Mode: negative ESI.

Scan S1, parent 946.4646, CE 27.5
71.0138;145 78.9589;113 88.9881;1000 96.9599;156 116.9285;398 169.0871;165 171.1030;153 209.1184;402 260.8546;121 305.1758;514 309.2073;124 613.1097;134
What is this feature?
Small ions: 171.1030 C9H15O3-, 71.0138 C3H3O2-.

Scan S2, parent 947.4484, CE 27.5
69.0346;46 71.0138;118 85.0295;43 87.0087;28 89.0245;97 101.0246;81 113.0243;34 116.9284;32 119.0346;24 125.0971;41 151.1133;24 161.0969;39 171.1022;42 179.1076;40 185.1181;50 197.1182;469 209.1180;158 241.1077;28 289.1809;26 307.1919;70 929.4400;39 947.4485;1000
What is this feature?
Small ions: 151.1133 C10H15O-, 125.0971 C8H13O-, 113.0243 C5H5O3-, 101.0246 C4H5O3-, 89.0245 C3H5O3-, 87.0087 C3H3O3-, 85.0295 C4H5O2-, 71.0138 C3H3O2-, 69.0346 C4H5O-. Possible markers: 89.0245 (lactate).

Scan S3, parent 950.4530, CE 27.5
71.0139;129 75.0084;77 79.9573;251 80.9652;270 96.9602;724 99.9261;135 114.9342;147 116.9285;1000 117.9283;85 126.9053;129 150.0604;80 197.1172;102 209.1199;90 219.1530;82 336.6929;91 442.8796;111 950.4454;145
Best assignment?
Small ions: 75.0084 C2H3O3-, 71.0139 C3H3O2-.

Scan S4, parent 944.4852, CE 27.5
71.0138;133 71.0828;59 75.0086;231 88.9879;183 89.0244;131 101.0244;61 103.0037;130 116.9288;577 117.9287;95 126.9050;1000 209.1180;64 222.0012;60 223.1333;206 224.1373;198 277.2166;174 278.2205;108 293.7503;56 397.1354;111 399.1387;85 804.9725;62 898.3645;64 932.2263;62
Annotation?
Tentative composition C46H74NO19-. Much of the strong signal is not assigned to this ion.

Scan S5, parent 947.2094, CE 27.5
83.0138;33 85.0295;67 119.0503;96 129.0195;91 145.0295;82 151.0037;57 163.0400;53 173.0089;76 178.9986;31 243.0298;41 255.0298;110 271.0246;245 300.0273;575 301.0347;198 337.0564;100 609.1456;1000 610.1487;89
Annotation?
Likely formula C42H44O25 ([M-H]-, ion C42H43O25-).
Assigned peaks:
  85.0295 = C4H5O2-
  119.0503 = C8H7O-
  129.0195 = C5H5O4-
  145.0295 = C9H5O2-
  163.0400 = C9H7O3-
  173.0089 = C6H5O6-
  243.0298 = C13H7O5-
  300.0273 = C15H8O7-•
  337.0564 = C15H13O9-
  609.1456 = C27H29O16-

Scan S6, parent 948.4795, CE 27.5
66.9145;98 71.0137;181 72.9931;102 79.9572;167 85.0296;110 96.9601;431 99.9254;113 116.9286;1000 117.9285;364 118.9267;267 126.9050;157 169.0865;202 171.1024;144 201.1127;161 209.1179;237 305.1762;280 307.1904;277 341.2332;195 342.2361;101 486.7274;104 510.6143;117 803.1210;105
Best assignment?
Small ions: 85.0296 C4H5O2-, 72.9931 C2HO3-, 71.0137 C3H3O2-.

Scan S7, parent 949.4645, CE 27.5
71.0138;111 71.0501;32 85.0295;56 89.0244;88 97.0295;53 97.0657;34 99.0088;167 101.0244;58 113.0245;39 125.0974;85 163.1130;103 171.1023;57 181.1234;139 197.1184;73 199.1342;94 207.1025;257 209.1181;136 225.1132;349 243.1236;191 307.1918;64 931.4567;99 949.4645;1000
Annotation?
Tentative composition C45H73O21-.
Assigned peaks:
  71.0138 = C3H3O2-
  71.0501 = C4H7O-
  85.0295 = C4H5O2-
  89.0244 = C3H5O3-
  97.0295 = C5H5O2-
  97.0657 = C6H9O-
  99.0088 = C4H3O3-
  101.0244 = C4H5O3-
  113.0245 = C5H5O3-
  125.0974 = C8H13O-
  163.1130 = C11H15O-
  171.1023 = C9H15O3-
  181.1234 = C11H17O2-
  197.1184 = C11H17O3-
  199.1342 = C11H19O3-
  207.1025 = C12H15O3-
  209.1181 = C12H17O3-
  225.1132 = C12H17O4-
  243.1236 = C12H19O5-
  307.1918 = C18H27O4-
  931.4567 = C45H71O20- loss of H2O
  949.4645 = C45H73O21- (precursor)

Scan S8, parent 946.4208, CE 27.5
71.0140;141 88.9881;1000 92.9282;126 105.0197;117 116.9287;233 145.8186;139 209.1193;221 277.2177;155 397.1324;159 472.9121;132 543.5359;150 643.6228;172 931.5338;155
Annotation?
Small ions: 105.0197 C3H5O4-, 71.0140 C3H3O2-.

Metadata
Study organism: Begonia cucullata
Instrument: Q Exactive
Study: Reference metabolome of Begonia cucullata, several tissues, redundant spectra removed
